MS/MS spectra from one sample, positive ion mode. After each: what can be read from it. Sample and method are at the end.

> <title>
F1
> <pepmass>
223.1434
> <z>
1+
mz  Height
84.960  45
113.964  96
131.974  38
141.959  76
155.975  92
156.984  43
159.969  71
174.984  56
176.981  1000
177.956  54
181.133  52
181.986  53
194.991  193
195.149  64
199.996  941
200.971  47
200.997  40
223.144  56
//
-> Best ion formula, uncertain: C12H19N2O2+. A better scan would help confirm this. Some main peaks are unassigned, so the spectrum may be mixed. Eluted at 3.4 min.

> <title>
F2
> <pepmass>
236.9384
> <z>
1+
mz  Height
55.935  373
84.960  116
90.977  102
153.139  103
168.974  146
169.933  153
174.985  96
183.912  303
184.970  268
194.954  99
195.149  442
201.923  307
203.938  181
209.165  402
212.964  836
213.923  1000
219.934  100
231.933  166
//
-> Likely inorganic or metal-containing ion. Estimated probability 0.80. Eluted at 3.4 min.

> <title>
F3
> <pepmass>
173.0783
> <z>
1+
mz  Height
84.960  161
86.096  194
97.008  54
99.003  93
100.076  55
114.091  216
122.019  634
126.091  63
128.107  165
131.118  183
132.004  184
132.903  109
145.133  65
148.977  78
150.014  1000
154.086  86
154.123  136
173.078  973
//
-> By mass alone: 100.076 C5H10NO+. Eluted at 3.3 min.

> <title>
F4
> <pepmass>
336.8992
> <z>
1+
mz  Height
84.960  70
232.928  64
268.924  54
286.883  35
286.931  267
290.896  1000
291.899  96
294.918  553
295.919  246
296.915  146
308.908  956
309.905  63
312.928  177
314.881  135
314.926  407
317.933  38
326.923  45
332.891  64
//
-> Likely inorganic or metal-containing ion. Estimated probability 0.80. Eluted at 3.4 min.

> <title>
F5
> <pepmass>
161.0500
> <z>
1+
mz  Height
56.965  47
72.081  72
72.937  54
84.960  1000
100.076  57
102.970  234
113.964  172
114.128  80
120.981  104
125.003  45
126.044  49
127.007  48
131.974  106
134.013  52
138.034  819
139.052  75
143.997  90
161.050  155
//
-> By mass alone: 100.076 C5H10NO+. Eluted at 3.4 min.

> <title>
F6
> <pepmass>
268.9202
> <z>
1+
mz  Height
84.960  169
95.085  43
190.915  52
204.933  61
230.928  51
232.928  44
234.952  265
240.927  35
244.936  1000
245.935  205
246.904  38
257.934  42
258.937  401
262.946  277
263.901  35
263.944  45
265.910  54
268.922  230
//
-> Likely inorganic or metal-containing ion. Estimated probability 0.80. Eluted at 3.5 min.

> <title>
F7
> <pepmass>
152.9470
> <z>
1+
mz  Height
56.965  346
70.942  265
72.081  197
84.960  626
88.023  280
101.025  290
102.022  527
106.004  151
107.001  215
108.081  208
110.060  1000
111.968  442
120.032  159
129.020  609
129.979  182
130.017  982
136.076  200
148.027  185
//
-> Not annotated. Eluted at 3.5 min.

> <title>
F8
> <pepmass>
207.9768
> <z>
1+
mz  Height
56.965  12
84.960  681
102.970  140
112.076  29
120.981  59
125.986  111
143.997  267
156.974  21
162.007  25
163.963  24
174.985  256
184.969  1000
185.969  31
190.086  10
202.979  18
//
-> Likely inorganic or metal-containing ion. Estimated probability 0.80. Eluted at 3.5 min.

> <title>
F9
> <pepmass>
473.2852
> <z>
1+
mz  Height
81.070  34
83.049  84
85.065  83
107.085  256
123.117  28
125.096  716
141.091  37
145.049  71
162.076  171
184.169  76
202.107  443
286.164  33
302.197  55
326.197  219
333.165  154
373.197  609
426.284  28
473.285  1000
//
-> Tentative formulas, best first: C23H41N2O8+ 0.40. By mass alone: 107.085 C8H11+, 83.049 C5H7O+. Eluted at 3.4 min.

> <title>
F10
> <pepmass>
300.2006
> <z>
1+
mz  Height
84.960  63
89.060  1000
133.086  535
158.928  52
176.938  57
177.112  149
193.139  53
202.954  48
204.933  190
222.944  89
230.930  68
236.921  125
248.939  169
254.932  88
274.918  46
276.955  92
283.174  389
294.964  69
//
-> [M+NH4]+ of C12H26O7, probably Hexaethylene glycol, OCCOCCOCCOCCOCCOCCO. Estimated probability 0.81. Eluted at 3.4 min.
Assigned peaks: m/z 89.060 C4H9O2+; m/z 133.086 C6H13O3+; m/z 283.174 C12H27O7+
Ranked candidates for C12H26O7 [M+NH4]+: Hexaethylene glycol, OCCOCCOCCOCCOCCOCCO, p=0.81; none of these, p=0.19

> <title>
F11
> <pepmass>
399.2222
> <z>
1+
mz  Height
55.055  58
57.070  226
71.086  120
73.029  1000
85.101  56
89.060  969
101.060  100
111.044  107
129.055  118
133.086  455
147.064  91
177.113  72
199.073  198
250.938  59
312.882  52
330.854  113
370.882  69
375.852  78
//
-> Likely formula C17H34O10 ([M+H]+, ion C17H35O10+). Estimated probability 0.90. Eluted at 3.5 min.
Assigned peaks: m/z 55.055 C4H7+; m/z 57.070 C4H9+; m/z 71.086 C5H11+; m/z 73.029 C3H5O2+; m/z 85.101 C6H13+; m/z 89.060 C4H9O2+; m/z 101.060 C5H9O2+; m/z 111.044 C6H7O2+; m/z 129.055 C6H9O3+; m/z 133.086 C6H13O3+; m/z 147.064 C6H11O4+; m/z 177.113 C8H17O4+
Ranked candidates for C17H34O10 [M+H]+: O=COCCOCCOCCOCCOCCOCCOCCOCCO (in silico), p=0.17; O=C(O)CCOCCOCCOCCOCCOCCOCCOCCO, p=0.15; none of these, p=0.68

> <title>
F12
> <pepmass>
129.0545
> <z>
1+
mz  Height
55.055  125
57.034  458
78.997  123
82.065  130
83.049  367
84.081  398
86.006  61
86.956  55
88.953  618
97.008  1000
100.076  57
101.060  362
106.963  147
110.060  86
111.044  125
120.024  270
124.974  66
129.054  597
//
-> Losses from the precursor: H2O to 111.044, CO to 101.060, CH2O2 to 83.049, C2H2O3 to 55.055. By mass alone: 101.060 C5H9O2+, 83.049 C5H7O+, 57.034 C3H5O+, 55.055 C4H7+. Eluted at 3.5 min.

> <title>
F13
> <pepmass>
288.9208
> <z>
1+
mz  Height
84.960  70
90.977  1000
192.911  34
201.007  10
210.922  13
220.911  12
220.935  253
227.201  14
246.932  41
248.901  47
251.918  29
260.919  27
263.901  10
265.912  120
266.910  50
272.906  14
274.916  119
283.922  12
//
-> Likely inorganic or metal-containing ion. Estimated probability 0.80. Eluted at 3.4 min.

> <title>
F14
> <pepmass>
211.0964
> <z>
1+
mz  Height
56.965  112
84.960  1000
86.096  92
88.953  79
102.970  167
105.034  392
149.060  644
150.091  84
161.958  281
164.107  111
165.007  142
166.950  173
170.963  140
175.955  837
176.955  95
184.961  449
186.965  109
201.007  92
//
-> The ion is C11H15O4+. A better scan would help confirm this. Some main peaks are unassigned, so the spectrum may be mixed. Eluted at 3.3 min.

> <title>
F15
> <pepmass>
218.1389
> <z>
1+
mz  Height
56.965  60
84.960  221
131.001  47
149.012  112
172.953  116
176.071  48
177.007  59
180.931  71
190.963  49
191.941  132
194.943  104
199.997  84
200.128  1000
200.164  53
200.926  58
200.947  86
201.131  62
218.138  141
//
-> Best ion formula, uncertain: C10H20NO4+. Estimated probability 0.86. Eluted at 3.4 min.
Assigned peaks: m/z 200.128 C10H18NO3+; m/z 218.138 precursor

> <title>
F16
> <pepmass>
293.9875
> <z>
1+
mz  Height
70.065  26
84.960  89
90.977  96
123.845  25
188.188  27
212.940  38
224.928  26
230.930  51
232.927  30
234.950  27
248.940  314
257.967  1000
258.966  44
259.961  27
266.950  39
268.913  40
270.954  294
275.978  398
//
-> Likely inorganic or metal-containing ion. Estimated probability 0.80. Eluted at 3.5 min.

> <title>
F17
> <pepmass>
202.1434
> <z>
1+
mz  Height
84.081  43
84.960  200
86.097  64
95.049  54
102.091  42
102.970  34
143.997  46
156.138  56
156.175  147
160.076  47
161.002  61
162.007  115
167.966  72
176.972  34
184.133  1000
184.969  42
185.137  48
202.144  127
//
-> Best ion formula, uncertain: C10H20NO3+. Estimated probability 0.88. Eluted at 3.5 min.
Assigned peaks: m/z 84.081 C5H10N+; m/z 86.097 C5H12N+; m/z 95.049 C6H7O+; m/z 102.091 C5H12NO+; m/z 156.138 C9H18NO+; m/z 184.133 C10H18NO2+; m/z 202.144 precursor

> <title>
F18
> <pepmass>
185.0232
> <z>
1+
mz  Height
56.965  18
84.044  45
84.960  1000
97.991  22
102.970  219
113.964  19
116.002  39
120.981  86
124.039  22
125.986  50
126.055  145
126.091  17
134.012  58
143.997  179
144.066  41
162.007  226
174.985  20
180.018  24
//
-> Reads as calcium adduct ion (CaC5H9N2O3+). Estimated probability 0.93. Eluted at 3.5 min.

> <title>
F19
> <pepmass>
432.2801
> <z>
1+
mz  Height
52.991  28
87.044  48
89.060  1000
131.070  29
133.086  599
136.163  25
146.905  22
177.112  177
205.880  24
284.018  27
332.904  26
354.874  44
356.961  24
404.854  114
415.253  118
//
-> [M+NH4]+ of C18H38O10, probably Nonaethylene glycol, OCCOCCOCCOCCOCCOCCOCCOCCOCCO. Estimated probability 0.87. Eluted at 3.5 min.
Assigned peaks: m/z 87.044 C4H7O2+; m/z 89.060 C4H9O2+; m/z 133.086 C6H13O3+; m/z 177.112 C8H17O4+; m/z 415.253 C18H39O10+
Ranked candidates for C18H38O10 [M+NH4]+: Nonaethylene glycol, OCCOCCOCCOCCOCCOCCOCCOCCOCCO, p=0.87; none of these, p=0.13

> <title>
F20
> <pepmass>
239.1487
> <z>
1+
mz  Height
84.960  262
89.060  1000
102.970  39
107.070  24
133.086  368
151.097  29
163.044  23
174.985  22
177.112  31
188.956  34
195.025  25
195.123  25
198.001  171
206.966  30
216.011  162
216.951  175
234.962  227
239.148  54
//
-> [M+H]+ of C10H22O6, probably pentaethylene glycol, OCCOCCOCCOCCOCCO. Likely class: Organooxygen compounds. Estimated probability 0.87. Eluted at 3.6 min.
Assigned peaks: m/z 89.060 C4H9O2+; m/z 133.086 C6H13O3+; m/z 239.148 precursor
Ranked candidates for C10H22O6 [M+H]+: pentaethylene glycol, OCCOCCOCCOCCOCCO, p=0.87; none of these, p=0.13

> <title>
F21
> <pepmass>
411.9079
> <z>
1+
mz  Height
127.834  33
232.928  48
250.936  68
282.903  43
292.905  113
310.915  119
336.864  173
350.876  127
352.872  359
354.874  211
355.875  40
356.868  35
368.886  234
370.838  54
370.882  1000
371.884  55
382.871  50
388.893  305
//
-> Likely inorganic or metal-containing ion. Estimated probability 0.80. Eluted at 3.5 min.

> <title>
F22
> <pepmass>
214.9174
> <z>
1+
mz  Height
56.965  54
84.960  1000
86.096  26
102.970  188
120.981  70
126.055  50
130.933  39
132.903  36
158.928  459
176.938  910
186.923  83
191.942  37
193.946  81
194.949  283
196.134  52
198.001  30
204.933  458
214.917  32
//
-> Likely inorganic or metal-containing ion. Estimated probability 0.80. Eluted at 3.4 min.

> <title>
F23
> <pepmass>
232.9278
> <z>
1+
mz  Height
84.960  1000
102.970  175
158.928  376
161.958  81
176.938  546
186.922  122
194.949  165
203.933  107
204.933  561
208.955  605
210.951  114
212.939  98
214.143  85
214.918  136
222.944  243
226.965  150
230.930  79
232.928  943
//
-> Likely inorganic or metal-containing ion. Estimated probability 0.80. Eluted at 3.5 min.

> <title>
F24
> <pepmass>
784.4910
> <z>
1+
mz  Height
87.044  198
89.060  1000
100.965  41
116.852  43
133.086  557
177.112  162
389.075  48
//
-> [M+NH4]+ of C34H70O18, probably HO-PEG17-OH, OCCOCCOCCOCCOCCOCCOCCOCCOCCOCCOCCOCCOCCOCCOCCOCCOCCO. Likely class: Organooxygen compounds. Estimated probability 0.87. Eluted at 3.3 min.
Assigned peaks: m/z 87.044 C4H7O2+; m/z 89.060 C4H9O2+; m/z 133.086 C6H13O3+; m/z 177.112 C8H17O4+
Ranked candidates for C34H70O18 [M+NH4]+: HO-PEG17-OH, OCCOCCOCCOCCOCCOCCOCCOCCOCCOCCOCCOCCOCCOCCOCCOCCOCCO, p=0.87; none of these, p=0.13

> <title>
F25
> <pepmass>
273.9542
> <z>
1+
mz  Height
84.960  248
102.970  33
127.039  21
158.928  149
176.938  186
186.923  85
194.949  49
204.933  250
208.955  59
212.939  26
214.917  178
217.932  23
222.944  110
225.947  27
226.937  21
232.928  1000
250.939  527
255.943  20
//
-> Likely inorganic or metal-containing ion. Estimated probability 0.80. Eluted at 3.4 min.

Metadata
Acquired on: Q Exactive
Study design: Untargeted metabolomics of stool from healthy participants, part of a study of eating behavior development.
Run type: blank
Method: C18 RP-UHPLC, Q Exactive, positive mode
Study: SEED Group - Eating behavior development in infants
Keywords: Metabolomics
